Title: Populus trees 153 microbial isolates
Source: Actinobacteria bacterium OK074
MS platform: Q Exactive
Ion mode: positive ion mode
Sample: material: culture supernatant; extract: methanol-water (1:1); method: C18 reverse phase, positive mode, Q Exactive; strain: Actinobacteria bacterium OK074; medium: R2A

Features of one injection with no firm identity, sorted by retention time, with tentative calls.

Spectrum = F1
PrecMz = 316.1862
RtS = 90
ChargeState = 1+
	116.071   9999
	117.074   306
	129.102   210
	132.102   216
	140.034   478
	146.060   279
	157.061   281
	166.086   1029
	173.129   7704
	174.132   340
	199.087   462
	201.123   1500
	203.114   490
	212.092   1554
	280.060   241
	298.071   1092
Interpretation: Tentatively Leu-Ser-Pro, CC(C)CC(N)C(=O)NC(CO)C(=O)N1CCCC1C(=O)O or a related isomer (C14H25N3O5, [M+H]+).
Assigned peaks: 116.071 C5H10NO2+ | 140.034 C6H6NO3+ | 166.086 C9H12NO2+ | 173.129 C8H17N2O2+ | 199.087 C12H11N2O+ | 201.123 C9H17N2O3+ | 212.092 C10H14NO4+

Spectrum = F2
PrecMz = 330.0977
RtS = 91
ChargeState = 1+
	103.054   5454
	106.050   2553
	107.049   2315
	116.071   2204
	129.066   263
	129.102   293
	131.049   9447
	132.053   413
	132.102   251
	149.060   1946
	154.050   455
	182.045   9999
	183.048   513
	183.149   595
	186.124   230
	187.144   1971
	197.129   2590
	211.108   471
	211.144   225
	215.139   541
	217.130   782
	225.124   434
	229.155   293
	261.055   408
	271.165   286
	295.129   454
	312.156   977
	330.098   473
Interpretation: Best ion formula, uncertain: C17H16NO6+.
Assigned peaks: 103.054 C8H7+ | 106.050 C3H8NO3+ | 107.049 C7H7O+ | 116.071 C5H10NO2+ | 131.049 C9H7O+ | 149.060 C9H9O2+ | 154.050 C7H8NO3+ | 182.045 C8H8NO4+ | 330.098 C17H16NO6+ (precursor)

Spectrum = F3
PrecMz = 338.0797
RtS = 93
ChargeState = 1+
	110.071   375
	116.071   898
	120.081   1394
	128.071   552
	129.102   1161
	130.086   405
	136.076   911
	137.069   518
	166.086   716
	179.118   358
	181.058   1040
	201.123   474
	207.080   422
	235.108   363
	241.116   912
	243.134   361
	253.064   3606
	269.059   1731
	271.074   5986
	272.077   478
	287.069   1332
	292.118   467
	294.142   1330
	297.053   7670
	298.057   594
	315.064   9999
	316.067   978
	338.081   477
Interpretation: Fragments with one fitting formula: 166.086 C9H12NO2+, 136.076 C8H10NO+, 128.071 C6H10NO2+, 116.071 C5H10NO2+. Formula: undetermined. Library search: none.

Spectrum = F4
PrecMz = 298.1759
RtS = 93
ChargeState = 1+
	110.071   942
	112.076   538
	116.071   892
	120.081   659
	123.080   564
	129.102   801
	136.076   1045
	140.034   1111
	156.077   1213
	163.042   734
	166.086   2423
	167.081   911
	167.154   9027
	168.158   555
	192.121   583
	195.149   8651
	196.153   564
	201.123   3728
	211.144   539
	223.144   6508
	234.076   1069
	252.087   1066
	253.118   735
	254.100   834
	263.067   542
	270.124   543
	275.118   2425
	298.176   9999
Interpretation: Best ion formula, uncertain: C14H24N3O4+.
Assigned peaks: 110.071 C5H8N3+ | 112.076 C6H10NO+ | 116.071 C5H10NO2+ | 123.080 C8H11O+ | 136.076 C8H10NO+ | 140.034 C6H6NO3+ | 156.077 C6H10N3O2+ | 166.086 C9H12NO2+ | 167.081 C8H11N2O2+ | 167.154 C10H19N2+ | 195.149 C11H19N2O+ | 201.123 C9H17N2O3+ loss of C5H7NO | 211.144 C11H19N2O2+ loss of C3H5NO2 | 223.144 C12H19N2O2+ loss of C2H5NO2 | 253.118 C12H17N2O4+ loss of C2H7N | 298.176 C14H24N3O4+ (precursor)

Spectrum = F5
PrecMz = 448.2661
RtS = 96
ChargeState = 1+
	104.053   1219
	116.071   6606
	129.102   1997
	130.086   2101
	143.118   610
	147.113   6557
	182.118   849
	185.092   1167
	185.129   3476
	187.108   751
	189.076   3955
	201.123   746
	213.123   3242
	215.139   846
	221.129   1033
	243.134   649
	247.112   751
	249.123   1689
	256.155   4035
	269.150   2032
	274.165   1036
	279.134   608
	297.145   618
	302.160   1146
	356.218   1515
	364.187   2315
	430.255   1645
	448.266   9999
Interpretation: Losses from the precursor: H2O to 430.255. Candidate ion formulas, none certain: C20H38N3O8+ (score 0.72, explains 92%). Top candidate: [M+H]+ of C20H37N3O8. If C20H38N3O8+: fragment formulas: 430.255 C20H36N3O7+, 364.187 C18H26N3O5+, 356.218 C17H30N3O5+, 302.160 C14H24NO6+, 274.165 C13H24NO5+, 269.150 C13H21N2O4+, 256.155 C13H22NO4+, 243.134 C11H19N2O4+, 221.129 C12H17N2O2+, 215.139 C10H19N2O3+, 213.123 C10H17N2O3+, 201.123 C9H17N2O3+, 189.076 C8H13O5+, 187.108 C8H15N2O3+, 185.129 C9H17N2O2+, 185.092 C8H13N2O3+, 182.118 C10H16NO2+, 147.113 C6H15N2O2+, 143.118 C7H15N2O+, 130.086 C6H12NO2+, 116.071 C5H10NO2+. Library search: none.

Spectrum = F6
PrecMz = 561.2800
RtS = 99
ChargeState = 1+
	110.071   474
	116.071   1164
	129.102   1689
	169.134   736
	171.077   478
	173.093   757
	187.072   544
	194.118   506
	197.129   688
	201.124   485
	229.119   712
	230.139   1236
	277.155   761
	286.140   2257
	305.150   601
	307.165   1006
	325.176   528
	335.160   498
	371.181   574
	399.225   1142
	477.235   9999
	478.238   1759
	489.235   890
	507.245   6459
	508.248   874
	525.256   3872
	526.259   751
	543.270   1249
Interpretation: Losses from the precursor: H2O to 543.270. Fragments with one fitting formula: 173.093 C7H13N2O3+, 169.134 C9H17N2O+, 116.071 C5H10NO2+. Formula: undetermined. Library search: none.

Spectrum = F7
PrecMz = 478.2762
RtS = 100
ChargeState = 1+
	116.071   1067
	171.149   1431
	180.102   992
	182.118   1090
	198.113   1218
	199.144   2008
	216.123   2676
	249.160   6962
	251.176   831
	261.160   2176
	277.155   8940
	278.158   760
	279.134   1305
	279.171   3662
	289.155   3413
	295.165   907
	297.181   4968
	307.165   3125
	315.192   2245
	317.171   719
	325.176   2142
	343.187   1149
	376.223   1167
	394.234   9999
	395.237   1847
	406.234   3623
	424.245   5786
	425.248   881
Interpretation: Likely formula C21H39N3O9 ([M+H]+, ion C21H40N3O9+).
Assigned peaks: 116.071 C5H10NO2+ | 171.149 C9H19N2O+ | 180.102 C10H14NO2+ | 182.118 C10H16NO2+ | 198.113 C10H16NO3+ | 199.144 C10H19N2O2+ | 216.123 C10H18NO4+ | 249.160 C14H21N2O2+ | 251.176 C14H23N2O2+ | 261.160 C15H21N2O2+ | 297.181 C15H25N2O4+ | 315.192 C15H27N2O5+ | 317.171 C14H25N2O6+ | 343.187 C16H27N2O6+ | 376.223 C20H30N3O4+ | 394.234 C20H32N3O5+ loss of CH8O4 | 406.234 C21H32N3O5+ loss of H8O4 | 424.245 C21H34N3O6+ loss of 3 H2O
Chance of each structure for C21H39N3O9 [M+H]+: CC(C)C(NC(=O)C(NC(=O)C(NCC(=O)C(O)C(O)C(O)CO)C(C)C)C(C)C)C(=O)O (in silico) 12% | not listed 88%

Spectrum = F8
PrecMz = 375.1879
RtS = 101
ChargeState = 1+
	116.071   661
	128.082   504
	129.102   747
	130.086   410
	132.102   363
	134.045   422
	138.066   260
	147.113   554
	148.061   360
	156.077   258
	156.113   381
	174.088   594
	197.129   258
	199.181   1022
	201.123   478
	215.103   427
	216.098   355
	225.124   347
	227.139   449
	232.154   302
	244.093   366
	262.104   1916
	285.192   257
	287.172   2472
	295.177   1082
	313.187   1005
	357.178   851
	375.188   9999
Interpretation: Likely formula C15H26N4O7 ([M+H]+, ion C15H27N4O7+).
Assigned peaks: 116.071 C5H10NO2+ | 128.082 C5H10N3O+ | 130.086 C6H12NO2+ | 132.102 C6H14NO2+ | 134.045 C4H8NO4+ | 138.066 C6H8N3O+ | 147.113 C6H15N2O2+ | 148.061 C5H10NO4+ | 156.077 C6H10N3O2+ | 156.113 C7H14N3O+ | 174.088 C6H12N3O3+ | 197.129 C10H17N2O2+ | 199.181 C11H23N2O+ | 201.123 C9H17N2O3+ | 215.103 C9H15N2O4+ | 216.098 C8H14N3O4+ | 225.124 C11H17N2O3+ | 227.139 C11H19N2O3+ | 232.154 C11H22NO4+ | 244.093 C9H14N3O5+ | 262.104 C9H16N3O6+ | 285.192 C13H25N4O3+ loss of C2H2O4 | 287.172 C12H23N4O4+ loss of C3H4O3 | 295.177 C14H23N4O3+ loss of CH4O4 | 313.187 C14H25N4O4+ loss of CH2O3 | 357.178 C15H25N4O6+ loss of H2O | 375.188 C15H27N4O7+ (precursor)

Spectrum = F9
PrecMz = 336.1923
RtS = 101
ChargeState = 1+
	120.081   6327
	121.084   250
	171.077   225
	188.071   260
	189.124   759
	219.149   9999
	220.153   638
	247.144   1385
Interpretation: Tentatively Phe-Val-Ala, CC(NC(=O)C(NC(=O)C(N)Cc1ccccc1)C(C)C)C(=O)O or a related isomer (C17H25N3O4, [M+H]+).
Assigned peaks: 189.124 C8H17N2O3+ | 219.149 C13H19N2O+ | 247.144 C14H19N2O2+ loss of C3H7NO2
Chance of each structure for C17H25N3O4 [M+H]+: Phe-Val-Ala, CC(NC(=O)C(NC(=O)C(N)Cc1ccccc1)C(C)C)C(=O)O 35% | not listed 65%

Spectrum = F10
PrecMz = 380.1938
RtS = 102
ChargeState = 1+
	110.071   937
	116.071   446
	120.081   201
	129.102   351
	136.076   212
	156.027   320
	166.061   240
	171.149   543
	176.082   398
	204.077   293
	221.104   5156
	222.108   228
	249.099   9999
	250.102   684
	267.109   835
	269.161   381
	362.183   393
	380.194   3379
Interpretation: Likely formula C17H25N5O5 ([M+H]+, ion C17H26N5O5+).
Assigned peaks: 110.071 C5H8N3+ | 116.071 C5H10NO2+ | 171.149 C9H19N2O+ | 221.104 C10H13N4O2+ | 249.099 C11H13N4O3+ | 267.109 C11H15N4O4+ | 380.194 C17H26N5O5+ (precursor)

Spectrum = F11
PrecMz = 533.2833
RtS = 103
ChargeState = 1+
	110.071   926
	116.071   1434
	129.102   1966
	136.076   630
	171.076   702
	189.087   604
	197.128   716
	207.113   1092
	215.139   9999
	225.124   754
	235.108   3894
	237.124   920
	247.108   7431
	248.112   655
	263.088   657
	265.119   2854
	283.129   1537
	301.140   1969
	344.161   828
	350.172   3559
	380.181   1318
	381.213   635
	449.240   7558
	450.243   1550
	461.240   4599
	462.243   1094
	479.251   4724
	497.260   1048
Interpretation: Fragments with one fitting formula: 171.076 C7H11N2O3+, 136.076 C8H10NO+, 116.071 C5H10NO2+, 110.071 C5H8N3+. Formula: undetermined. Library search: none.

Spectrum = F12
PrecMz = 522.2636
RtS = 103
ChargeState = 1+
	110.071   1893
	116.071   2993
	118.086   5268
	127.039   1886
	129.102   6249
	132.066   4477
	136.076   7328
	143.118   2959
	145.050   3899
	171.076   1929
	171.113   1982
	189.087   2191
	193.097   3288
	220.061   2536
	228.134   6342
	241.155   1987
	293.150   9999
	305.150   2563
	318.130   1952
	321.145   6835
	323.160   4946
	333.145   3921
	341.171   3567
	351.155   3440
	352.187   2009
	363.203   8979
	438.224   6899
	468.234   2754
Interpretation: Fragments with one fitting formula: 171.113 C8H15N2O2+, 171.076 C7H11N2O3+, 145.050 C6H9O4+, 143.118 C7H15N2O+, 136.076 C8H10NO+, 132.066 C5H10NO3+, 127.039 C6H7O3+, 118.086 C5H12NO2+, 116.071 C5H10NO2+, 110.071 C5H8N3+. Often a marker: 136.076 (tyrosine immonium), 110.071 (histidine immonium); isomers are possible. Formula: undetermined. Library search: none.

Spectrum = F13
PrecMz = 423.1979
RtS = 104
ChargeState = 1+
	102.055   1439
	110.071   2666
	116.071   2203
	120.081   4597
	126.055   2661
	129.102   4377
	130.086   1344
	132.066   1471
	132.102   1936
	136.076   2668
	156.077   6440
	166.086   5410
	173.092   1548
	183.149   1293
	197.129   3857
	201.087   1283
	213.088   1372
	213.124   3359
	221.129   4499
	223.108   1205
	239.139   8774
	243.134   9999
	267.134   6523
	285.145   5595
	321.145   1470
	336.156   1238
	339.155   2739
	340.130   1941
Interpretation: Losses from the precursor: C6H12O6 to 243.134. Fragments with one fitting formula: 173.092 C7H13N2O3+, 166.086 C9H12NO2+, 156.077 C6H10N3O2+, 136.076 C8H10NO+, 132.102 C6H14NO2+, 132.066 C5H10NO3+, 130.086 C6H12NO2+, 126.055 C6H8NO2+, 116.071 C5H10NO2+, 110.071 C5H8N3+, 102.055 C4H8NO2+. Often a marker: 136.076 (tyrosine immonium), 110.071 (histidine immonium); isomers are possible. Formula: undetermined. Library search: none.

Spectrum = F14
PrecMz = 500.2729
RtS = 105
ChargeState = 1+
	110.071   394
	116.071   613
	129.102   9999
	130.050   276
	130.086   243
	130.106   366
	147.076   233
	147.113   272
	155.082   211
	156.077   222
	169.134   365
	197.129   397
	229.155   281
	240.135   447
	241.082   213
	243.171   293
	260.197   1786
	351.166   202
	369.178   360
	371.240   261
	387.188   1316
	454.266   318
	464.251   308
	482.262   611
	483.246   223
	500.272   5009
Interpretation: Best ion formula, uncertain: C22H38N5O8+.
Assigned peaks: 116.071 C5H10NO2+ | 240.135 C11H18N3O3+ | 260.197 C12H26N3O3+ | 387.188 C16H27N4O7+ | 482.262 C22H36N5O7+ loss of H2O | 500.272 C22H38N5O8+ (precursor)

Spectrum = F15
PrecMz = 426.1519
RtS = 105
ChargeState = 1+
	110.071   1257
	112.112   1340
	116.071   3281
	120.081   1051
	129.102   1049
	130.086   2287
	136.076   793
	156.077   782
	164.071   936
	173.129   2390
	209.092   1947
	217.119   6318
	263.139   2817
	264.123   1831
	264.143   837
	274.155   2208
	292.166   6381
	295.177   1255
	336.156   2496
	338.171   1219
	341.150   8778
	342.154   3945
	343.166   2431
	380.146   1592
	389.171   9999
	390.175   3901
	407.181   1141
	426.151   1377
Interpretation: Losses from the precursor: CH2O2 to 380.146. Fragments with one fitting formula: 173.129 C8H17N2O2+, 156.077 C6H10N3O2+, 136.076 C8H10NO+, 130.086 C6H12NO2+, 116.071 C5H10NO2+, 112.112 C7H14N+, 110.071 C5H8N3+. Formula: undetermined. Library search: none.

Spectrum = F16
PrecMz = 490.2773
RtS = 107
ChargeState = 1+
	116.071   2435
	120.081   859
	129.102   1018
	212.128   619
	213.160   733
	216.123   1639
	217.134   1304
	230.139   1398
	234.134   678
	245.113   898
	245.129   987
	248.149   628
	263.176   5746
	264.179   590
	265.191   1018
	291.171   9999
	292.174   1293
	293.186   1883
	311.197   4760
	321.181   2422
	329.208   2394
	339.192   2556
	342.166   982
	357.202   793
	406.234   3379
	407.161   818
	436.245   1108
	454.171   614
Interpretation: Best ion formula, uncertain: C22H40N3O9+. A better scan would help confirm this.
Assigned peaks: 116.071 C5H10NO2+ | 212.128 C11H18NO3+ | 213.160 C11H21N2O2+ | 216.123 C10H18NO4+ | 217.134 C13H17N2O+ | 230.139 C11H20NO4+ | 234.134 C10H20NO5+ | 245.113 C10H17N2O5+ | 245.129 C14H17N2O2+ | 248.149 C11H22NO5+ | 263.176 C15H23N2O2+ | 265.191 C15H25N2O2+ | 293.186 C16H25N2O3+ | 311.197 C16H27N2O4+ | 329.208 C16H29N2O5+ | 339.192 C17H27N2O5+ | 342.166 C15H24N3O6+ | 357.202 C17H29N2O6+ | 406.234 C21H32N3O5+ loss of CH8O4 | 436.245 C22H34N3O6+ loss of 3 H2O

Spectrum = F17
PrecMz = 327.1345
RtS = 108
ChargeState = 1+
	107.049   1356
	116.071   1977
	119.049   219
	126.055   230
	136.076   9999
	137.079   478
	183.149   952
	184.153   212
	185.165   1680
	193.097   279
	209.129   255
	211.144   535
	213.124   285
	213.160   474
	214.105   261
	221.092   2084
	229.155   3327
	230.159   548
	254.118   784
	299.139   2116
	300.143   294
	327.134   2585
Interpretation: Tentatively O=C1NC(Cc2ccc(O)cc2)C(=O)NC1Cc1ccc(O)cc1 or a related isomer (C18H18N2O4, [M+H]+).
Assigned peaks: 107.049 C7H7O+ | 116.071 C5H10NO2+ | 136.076 C8H10NO+ | 221.092 C11H13N2O3+ | 254.118 C16H16NO2+ loss of C2H3NO2 | 299.139 C17H19N2O3+ loss of CO | 327.134 C18H19N2O4+ (precursor)
Chance of each structure for C18H18N2O4 [M+H]+: O=C1NC(Cc2ccc(O)cc2)C(=O)NC1Cc1ccc(O)cc1 65% | not listed 35%

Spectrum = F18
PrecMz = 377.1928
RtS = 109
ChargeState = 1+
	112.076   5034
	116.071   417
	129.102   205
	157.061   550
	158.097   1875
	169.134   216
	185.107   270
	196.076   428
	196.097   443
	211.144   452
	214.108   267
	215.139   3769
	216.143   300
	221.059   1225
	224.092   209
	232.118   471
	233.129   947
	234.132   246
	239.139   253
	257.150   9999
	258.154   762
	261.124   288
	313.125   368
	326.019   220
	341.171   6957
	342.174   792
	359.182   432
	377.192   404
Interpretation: Likely formula C16H28N2O8 ([M+H]+, ion C16H29N2O8+).
Assigned peaks: 112.076 C6H10NO+ | 116.071 C5H10NO2+ | 157.061 C6H9N2O3+ | 158.097 C11H12N+ | 196.076 C13H10NO+ | 196.097 C10H14NO3+ | 211.144 C11H19N2O2+ | 215.139 C10H19N2O3+ | 232.118 C10H18NO5+ | 233.129 C13H17N2O2+ | 257.150 C12H21N2O4+ | 341.171 C16H25N2O6+ loss of 2 H2O | 359.182 C16H27N2O7+ loss of H2O | 377.192 C16H29N2O8+ (precursor)

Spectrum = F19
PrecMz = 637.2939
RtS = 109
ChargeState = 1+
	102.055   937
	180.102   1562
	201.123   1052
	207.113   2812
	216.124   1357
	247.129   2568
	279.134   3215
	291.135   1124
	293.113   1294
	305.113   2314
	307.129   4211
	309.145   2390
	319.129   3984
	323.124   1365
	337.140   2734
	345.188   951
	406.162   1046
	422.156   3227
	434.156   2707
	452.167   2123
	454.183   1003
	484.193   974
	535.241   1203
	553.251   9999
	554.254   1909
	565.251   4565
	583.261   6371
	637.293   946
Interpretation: Fragments with one fitting formula: 102.055 C4H8NO2+. Formula: undetermined. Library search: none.
